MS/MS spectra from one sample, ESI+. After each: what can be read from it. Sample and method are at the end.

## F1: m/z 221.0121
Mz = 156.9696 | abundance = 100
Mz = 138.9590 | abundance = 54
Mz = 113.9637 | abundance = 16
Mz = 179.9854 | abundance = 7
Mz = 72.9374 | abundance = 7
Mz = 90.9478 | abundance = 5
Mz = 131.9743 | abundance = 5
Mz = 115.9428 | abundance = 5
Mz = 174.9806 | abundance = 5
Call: Likely inorganic or metal-containing ion. Eluted at 456 s.

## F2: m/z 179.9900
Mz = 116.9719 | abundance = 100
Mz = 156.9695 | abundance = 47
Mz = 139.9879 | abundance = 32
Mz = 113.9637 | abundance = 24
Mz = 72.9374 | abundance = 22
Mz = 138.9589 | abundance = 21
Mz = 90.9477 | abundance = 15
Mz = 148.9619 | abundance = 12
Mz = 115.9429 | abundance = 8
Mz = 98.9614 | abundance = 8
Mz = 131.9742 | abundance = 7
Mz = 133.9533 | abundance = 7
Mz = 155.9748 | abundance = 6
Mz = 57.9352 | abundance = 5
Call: Likely inorganic or metal-containing ion. Eluted at 426 s.

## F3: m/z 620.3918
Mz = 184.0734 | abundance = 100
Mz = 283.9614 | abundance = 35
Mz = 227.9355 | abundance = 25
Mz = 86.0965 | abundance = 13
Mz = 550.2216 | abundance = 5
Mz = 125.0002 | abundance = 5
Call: Tentative composition C31H59NO9P+. Eluted at 407 s.
Fragment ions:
  184.0734 = C5H15NO4P+
  125.0002 = C2H6O4P+
  86.0965 = C5H12N+

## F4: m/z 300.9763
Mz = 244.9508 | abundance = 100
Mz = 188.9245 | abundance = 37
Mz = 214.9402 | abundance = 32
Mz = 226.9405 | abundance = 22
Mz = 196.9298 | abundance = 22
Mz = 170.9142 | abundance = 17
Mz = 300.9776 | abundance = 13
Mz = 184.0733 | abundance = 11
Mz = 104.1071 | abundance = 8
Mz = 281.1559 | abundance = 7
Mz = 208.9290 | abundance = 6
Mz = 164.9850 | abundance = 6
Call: Likely inorganic or metal-containing ion. Eluted at 385 s.

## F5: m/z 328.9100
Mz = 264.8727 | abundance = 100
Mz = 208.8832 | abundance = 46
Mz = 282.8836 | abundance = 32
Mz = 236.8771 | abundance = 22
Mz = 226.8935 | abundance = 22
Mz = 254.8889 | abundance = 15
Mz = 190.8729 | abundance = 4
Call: Likely inorganic or metal-containing ion. Eluted at 420 s.

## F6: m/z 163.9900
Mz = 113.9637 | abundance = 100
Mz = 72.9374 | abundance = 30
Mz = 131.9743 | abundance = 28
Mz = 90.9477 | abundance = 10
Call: Likely inorganic or metal-containing ion. Eluted at 434 s.

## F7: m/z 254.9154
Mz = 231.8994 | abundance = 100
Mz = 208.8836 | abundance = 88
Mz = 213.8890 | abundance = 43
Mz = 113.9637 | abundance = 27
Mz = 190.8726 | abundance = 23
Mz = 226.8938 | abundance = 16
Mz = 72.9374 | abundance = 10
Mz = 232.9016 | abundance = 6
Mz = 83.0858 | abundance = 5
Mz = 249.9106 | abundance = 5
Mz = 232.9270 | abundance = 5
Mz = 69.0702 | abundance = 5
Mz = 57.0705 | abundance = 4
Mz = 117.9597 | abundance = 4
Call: Likely inorganic or metal-containing ion. Eluted at 431 s.

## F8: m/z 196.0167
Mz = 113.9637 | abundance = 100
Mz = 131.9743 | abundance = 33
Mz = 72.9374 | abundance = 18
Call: Likely inorganic or metal-containing ion. Eluted at 440 s.

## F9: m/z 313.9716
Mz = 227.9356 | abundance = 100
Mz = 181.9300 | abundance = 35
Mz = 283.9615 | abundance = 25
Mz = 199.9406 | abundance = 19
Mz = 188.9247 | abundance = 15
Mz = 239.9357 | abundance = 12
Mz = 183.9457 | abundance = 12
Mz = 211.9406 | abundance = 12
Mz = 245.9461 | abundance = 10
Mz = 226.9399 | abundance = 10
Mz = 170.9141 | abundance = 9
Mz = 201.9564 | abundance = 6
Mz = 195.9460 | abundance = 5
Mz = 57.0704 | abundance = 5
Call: Likely inorganic or metal-containing ion. Eluted at 406 s.

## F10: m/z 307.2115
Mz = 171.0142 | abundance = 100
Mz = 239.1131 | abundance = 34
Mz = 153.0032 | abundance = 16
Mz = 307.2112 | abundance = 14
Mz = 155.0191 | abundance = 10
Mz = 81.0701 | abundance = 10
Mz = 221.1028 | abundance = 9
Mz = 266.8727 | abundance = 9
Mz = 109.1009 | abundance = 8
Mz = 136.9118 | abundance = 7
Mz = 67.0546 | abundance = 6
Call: Small ions: 81.0701 C6H9+, 67.0546 C5H7+. Formula: undetermined. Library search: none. Eluted at 443 s.

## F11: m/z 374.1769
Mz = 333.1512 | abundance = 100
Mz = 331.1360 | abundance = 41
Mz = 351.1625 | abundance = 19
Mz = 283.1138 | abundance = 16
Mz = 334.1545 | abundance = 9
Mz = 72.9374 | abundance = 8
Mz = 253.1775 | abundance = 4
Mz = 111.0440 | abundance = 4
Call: Likely metal adduct ion. Eluted at 381 s.

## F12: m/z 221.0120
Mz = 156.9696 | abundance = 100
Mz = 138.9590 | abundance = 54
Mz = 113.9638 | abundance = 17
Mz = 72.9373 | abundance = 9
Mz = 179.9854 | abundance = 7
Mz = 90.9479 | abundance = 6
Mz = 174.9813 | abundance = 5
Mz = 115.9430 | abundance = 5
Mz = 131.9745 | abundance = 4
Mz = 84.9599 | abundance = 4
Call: Likely inorganic or metal-containing ion. Eluted at 425 s.

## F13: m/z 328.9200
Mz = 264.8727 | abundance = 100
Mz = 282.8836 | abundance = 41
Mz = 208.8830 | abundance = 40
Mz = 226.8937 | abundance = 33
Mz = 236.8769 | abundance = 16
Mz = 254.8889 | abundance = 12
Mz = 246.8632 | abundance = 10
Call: Likely inorganic or metal-containing ion. Eluted at 456 s.

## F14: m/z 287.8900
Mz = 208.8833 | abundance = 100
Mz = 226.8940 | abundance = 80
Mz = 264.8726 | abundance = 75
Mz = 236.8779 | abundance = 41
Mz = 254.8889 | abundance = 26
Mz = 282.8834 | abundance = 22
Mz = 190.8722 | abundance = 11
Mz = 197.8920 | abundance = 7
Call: Likely inorganic or metal-containing ion. Eluted at 454 s.

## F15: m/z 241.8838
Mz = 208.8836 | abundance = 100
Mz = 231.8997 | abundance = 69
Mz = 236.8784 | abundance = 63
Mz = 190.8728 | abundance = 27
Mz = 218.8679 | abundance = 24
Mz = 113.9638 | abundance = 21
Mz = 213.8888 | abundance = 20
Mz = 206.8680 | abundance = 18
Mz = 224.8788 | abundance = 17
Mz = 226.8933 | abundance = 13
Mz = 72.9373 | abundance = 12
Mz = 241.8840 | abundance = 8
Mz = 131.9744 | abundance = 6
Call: Likely inorganic or metal-containing ion. Eluted at 427 s.

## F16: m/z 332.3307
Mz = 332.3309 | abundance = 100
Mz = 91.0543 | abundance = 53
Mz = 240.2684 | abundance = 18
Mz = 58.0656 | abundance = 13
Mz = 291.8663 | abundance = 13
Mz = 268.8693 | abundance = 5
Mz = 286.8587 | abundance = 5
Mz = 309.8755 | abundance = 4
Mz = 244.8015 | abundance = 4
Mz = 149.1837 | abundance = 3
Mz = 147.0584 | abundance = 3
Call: [M]+ of C23H42N; probably Benzyl-dimethyl-tetradecylammonium, CCCCCCCCCCCCCC[N+](C)(C)Cc1ccccc1 or a near isomer. Class: Benzene and substituted derivatives. Eluted at 418 s.
Chance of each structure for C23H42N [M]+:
  Benzyl-dimethyl-tetradecylammonium, CCCCCCCCCCCCCC[N+](C)(C)Cc1ccccc1 (0.90)
  none of these (0.10)
Fragment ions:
  332.3309 = C23H42N+ precursor
  240.2684 = C16H34N+
  91.0543 = C7H7+
  58.0656 = C3H8N+

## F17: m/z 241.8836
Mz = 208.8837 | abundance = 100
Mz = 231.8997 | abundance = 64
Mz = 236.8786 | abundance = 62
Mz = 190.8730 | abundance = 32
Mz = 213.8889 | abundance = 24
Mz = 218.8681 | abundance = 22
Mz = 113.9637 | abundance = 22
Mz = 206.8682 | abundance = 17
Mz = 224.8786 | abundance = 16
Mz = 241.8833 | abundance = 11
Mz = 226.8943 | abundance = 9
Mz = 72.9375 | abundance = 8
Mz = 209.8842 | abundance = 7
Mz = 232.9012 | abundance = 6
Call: Likely inorganic or metal-containing ion. Eluted at 462 s.

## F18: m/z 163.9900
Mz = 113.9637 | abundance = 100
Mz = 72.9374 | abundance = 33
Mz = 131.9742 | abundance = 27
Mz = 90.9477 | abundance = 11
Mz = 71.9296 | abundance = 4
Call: Likely inorganic or metal-containing ion. Eluted at 464 s.

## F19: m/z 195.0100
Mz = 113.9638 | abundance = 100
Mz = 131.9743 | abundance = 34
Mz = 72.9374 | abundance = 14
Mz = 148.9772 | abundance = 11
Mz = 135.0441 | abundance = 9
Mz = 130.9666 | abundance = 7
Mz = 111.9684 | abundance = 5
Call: Likely inorganic or metal-containing ion. Eluted at 448 s.

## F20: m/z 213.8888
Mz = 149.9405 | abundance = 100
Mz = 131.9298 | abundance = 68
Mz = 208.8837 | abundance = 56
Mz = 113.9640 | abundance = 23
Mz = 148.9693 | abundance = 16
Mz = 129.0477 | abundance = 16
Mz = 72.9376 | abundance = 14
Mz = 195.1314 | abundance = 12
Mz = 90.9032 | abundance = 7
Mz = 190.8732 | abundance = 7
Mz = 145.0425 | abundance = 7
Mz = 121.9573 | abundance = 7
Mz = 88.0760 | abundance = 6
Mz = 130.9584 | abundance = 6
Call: Likely inorganic or metal-containing ion. Eluted at 436 s.

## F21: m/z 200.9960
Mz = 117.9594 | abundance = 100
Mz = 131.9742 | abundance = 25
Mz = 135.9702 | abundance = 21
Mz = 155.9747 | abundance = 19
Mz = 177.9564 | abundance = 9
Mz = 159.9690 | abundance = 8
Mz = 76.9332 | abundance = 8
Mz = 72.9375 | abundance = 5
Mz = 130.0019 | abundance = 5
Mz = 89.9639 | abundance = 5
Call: Likely inorganic or metal-containing ion. Eluted at 427 s.

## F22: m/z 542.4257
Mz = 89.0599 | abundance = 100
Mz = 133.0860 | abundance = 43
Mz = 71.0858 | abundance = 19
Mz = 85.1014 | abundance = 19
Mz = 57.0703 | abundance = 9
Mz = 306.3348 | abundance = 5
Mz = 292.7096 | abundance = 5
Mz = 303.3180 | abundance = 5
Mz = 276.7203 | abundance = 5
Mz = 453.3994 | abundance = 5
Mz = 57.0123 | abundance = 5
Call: Tentatively CCCCCCCCCCCOCCOCCOCCOCCOCCOCCOCCOCCO or a related isomer (C27H56O9, [M+NH4]+). Class: Organooxygen compounds. Eluted at 400 s.
Chance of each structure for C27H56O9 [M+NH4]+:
  CCCCCCCCCCCOCCOCCOCCOCCOCCOCCOCCOCCO (0.58)
  none of these (0.42)
Fragment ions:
  133.0860 = C6H13O3+
  89.0599 = C4H9O2+
  85.1014 = C6H13+
  71.0858 = C5H11+
  57.0703 = C4H9+

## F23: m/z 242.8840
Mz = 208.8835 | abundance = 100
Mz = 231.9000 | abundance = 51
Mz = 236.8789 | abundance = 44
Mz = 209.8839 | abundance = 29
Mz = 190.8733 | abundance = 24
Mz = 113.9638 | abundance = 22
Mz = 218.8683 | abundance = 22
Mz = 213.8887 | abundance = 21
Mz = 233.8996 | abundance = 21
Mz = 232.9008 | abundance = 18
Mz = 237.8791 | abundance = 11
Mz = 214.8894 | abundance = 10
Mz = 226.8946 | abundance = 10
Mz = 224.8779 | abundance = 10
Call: Likely inorganic or metal-containing ion. Eluted at 412 s.

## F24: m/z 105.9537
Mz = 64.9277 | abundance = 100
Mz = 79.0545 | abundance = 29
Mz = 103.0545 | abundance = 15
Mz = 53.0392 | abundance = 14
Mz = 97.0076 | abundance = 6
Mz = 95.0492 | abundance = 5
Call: Formula: undetermined. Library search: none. Eluted at 394 s.

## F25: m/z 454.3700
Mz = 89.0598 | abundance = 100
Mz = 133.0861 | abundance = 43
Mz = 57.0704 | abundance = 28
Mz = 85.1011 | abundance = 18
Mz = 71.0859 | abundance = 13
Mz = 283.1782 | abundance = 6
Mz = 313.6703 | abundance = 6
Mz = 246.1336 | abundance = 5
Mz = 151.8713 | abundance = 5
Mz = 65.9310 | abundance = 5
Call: Small ions: 133.0861 C6H13O3+, 89.0598 C4H9O2+, 85.1011 C6H13+, 71.0859 C5H11+, 57.0704 C4H9+. Often a marker: 133.0861 (polyethylene glycol unit), 89.0598 (polyethylene glycol unit); isomers are possible. Formula: undetermined. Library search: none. Eluted at 402 s.

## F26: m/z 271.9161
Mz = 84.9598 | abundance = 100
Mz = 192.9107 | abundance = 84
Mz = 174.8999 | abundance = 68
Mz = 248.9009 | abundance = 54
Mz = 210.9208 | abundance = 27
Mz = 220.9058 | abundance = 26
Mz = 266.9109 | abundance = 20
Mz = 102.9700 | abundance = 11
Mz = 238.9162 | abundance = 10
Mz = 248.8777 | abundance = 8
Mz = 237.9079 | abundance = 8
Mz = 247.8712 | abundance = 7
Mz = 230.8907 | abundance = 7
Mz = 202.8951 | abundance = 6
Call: Likely inorganic or metal-containing ion. Eluted at 424 s.

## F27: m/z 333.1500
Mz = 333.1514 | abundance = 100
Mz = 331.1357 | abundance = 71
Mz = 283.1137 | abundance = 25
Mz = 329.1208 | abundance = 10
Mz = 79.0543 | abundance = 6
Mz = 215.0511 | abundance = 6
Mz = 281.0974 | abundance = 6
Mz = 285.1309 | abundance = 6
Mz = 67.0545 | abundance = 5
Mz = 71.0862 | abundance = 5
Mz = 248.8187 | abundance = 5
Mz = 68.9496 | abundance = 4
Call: Small ions: 79.0543 C6H7+, 67.0545 C5H7+. Tentative formulas, best first: C10H25N2O10+ (66% of fragment height). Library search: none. Eluted at 381 s.

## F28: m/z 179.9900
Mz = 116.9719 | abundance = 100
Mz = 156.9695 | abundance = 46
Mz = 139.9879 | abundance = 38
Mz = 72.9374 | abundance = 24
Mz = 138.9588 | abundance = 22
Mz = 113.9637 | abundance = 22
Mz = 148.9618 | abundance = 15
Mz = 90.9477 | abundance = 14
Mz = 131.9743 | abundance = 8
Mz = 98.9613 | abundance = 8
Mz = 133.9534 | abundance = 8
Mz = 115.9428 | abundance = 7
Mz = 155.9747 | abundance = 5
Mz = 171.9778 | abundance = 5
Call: Likely inorganic or metal-containing ion. Eluted at 456 s.

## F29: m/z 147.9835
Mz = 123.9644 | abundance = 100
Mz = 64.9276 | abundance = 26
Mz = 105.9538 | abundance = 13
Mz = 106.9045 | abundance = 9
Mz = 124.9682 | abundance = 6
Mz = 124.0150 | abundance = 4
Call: Likely inorganic or metal-containing ion. Eluted at 460 s.

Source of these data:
Source: Mus musculus
Mass spectrometer: Q Exactive
Preparation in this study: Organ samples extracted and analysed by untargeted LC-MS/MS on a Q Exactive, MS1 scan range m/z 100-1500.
Sex: female
Material: lung
Title: ABX 3D Mouse Plates 22-28
Keywords: 3DMouse
